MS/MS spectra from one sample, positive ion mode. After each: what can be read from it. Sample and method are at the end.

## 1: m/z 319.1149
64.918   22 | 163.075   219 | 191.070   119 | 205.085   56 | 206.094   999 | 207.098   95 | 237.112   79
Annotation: No confident match or formula. It comes off at 4.2 min.

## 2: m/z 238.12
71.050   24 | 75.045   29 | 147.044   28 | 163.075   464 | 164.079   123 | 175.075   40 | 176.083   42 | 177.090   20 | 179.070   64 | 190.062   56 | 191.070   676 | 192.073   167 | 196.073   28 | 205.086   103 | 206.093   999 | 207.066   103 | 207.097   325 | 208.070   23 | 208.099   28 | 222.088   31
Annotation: Not annotated. It comes off at 4.3 min.

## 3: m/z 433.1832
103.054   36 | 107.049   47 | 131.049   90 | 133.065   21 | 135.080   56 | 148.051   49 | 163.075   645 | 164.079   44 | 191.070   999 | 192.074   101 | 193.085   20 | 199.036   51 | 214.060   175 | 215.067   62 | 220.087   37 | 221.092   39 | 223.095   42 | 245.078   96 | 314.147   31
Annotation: Unassigned. It comes off at 4.3 min.

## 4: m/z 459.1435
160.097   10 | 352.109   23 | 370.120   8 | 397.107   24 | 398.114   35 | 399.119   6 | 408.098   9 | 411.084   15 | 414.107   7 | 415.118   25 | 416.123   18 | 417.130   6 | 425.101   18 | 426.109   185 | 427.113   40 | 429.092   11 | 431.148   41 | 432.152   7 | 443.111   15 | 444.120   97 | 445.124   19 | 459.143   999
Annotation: No annotation. It comes off at 4.4 min.

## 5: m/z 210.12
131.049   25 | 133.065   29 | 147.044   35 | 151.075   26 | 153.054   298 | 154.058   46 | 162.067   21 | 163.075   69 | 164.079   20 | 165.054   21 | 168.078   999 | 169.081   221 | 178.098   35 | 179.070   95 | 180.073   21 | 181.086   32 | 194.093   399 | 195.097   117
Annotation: Likely formula C12H16O3 ([M+H]+, ion C12H17O3+). The selected precursor is its M+1 isotope peak. Confidence 0.72. It comes off at 4.4 min.

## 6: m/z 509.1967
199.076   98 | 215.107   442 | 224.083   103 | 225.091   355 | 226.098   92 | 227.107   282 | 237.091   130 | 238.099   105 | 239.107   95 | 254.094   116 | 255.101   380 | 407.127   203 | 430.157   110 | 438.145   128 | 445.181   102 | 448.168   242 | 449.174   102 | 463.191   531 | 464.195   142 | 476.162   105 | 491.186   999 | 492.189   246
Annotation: No annotation. It comes off at 4.4 min.

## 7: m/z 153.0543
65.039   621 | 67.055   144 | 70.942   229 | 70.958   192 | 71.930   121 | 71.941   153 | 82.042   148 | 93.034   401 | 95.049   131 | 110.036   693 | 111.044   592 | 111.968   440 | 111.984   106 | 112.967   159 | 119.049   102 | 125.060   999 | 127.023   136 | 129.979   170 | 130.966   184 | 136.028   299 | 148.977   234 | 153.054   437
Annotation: Low-mass fragments fit 95.049 C6H7O+, 93.034 C6H5O+, 67.055 C5H7+, 65.039 C5H5+. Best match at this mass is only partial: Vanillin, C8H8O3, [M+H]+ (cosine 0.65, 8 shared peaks). It comes off at 4.4 min.

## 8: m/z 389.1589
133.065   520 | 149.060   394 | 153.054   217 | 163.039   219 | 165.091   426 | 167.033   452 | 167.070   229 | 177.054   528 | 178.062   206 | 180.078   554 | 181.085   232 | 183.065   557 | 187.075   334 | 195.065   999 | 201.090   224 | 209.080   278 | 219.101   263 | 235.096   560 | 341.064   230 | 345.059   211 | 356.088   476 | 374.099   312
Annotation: No annotation. It comes off at 4.4 min.

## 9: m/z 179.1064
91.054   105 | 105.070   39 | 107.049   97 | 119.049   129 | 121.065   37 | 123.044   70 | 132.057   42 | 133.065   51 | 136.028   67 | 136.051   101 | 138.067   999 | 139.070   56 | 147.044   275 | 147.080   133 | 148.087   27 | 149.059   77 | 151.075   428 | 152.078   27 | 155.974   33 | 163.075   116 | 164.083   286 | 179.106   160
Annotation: Low-mass fragments fit 91.054 C7H7+. It comes off at 4.4 min.

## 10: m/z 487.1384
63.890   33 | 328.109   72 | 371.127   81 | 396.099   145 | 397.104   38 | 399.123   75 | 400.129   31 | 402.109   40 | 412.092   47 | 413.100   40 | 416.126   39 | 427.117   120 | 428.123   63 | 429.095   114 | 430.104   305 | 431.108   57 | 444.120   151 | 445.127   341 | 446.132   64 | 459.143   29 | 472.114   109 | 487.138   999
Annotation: Unassigned. It comes off at 4.4 min.

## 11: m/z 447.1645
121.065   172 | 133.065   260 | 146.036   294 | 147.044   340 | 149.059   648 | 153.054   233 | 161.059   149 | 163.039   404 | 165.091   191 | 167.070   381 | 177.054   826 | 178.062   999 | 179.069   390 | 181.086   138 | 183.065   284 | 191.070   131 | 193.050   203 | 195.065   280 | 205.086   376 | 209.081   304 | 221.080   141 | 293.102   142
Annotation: No confident match or formula. It comes off at 4.4 min.

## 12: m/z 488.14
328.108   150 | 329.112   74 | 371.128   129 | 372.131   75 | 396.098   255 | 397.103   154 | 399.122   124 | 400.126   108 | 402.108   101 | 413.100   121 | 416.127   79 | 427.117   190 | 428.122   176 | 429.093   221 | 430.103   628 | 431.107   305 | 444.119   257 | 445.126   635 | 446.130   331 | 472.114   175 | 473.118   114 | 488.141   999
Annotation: Unassigned. It comes off at 4.5 min.

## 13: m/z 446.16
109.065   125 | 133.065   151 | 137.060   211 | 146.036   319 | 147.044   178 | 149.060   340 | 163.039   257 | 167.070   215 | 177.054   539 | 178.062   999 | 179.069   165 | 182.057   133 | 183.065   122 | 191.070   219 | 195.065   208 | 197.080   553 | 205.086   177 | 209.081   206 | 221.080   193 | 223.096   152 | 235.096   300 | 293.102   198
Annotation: No annotation. It comes off at 4.5 min.

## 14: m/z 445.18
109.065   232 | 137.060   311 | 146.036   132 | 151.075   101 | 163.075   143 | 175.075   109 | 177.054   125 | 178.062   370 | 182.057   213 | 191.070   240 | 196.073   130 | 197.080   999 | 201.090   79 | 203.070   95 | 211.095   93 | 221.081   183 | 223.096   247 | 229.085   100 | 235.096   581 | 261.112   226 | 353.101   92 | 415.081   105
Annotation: Unknown. It comes off at 4.5 min.

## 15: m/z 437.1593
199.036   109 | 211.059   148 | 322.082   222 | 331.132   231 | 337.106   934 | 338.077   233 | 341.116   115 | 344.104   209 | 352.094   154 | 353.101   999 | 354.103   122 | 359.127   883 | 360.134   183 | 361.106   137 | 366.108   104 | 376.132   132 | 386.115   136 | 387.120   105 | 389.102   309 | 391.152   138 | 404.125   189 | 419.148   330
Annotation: Not annotated. It comes off at 4.5 min.

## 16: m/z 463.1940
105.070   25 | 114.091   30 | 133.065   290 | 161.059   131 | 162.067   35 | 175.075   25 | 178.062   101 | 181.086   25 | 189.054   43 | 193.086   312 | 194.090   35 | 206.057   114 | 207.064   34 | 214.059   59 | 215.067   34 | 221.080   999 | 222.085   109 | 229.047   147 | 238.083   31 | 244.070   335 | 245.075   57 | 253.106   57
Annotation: Unknown. It comes off at 4.5 min.

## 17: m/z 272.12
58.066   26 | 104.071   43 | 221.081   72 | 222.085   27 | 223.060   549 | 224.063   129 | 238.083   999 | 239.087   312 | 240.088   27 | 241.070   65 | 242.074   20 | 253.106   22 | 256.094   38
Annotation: Ion formula probably C13H19O6+. The selected precursor is its M+1 isotope peak. Confidence 0.59. It comes off at 4.5 min.

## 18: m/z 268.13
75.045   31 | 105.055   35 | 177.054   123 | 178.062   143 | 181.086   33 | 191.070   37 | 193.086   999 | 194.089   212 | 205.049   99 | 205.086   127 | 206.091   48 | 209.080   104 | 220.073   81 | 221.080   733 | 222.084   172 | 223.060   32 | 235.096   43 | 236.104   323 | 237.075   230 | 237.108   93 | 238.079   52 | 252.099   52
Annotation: Probably not a sample metabolite as such: calcium adduct ion, CaC8H24N2O5+. Confidence 0.63. It comes off at 4.6 min.

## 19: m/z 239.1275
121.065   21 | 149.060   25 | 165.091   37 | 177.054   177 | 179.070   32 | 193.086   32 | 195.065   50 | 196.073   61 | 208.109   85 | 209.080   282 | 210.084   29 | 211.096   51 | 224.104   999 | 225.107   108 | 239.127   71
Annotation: Unassigned. It comes off at 4.6 min.

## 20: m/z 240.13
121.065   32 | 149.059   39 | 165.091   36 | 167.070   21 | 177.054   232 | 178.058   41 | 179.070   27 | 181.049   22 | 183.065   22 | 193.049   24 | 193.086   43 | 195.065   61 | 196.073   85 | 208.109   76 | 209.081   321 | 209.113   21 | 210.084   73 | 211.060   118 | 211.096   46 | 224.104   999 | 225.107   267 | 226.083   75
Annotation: Ion formula probably C13H19O4+. The selected precursor is its M+1 isotope peak. Confidence 0.66. It comes off at 4.6 min.

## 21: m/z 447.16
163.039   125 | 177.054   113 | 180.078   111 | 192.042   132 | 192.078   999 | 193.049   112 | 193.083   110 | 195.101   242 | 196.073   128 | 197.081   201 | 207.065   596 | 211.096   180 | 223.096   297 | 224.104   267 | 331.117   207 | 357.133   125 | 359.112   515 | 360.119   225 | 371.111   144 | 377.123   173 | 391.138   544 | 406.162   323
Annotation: Unassigned. It comes off at 4.6 min.

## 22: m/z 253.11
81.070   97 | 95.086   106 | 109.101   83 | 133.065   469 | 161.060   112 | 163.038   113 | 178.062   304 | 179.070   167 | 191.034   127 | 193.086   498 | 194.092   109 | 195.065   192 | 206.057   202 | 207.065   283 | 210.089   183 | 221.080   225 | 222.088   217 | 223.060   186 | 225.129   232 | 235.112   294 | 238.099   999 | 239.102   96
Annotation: Reads as metal adduct ion. Confidence 0.51. It comes off at 4.6 min.

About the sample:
Species: Euphorbiaceae
MS platform: Q-Exactive Plus
Preparation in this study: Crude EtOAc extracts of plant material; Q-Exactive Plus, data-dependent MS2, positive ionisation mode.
Extract: ethyl acetate
Setting: New Caledonia
Method: Q-Exactive Plus, ddMS2, positive mode
Material: plant crude extract
Dataset: New Caledonian Euphorbiaceae part1
MassIVE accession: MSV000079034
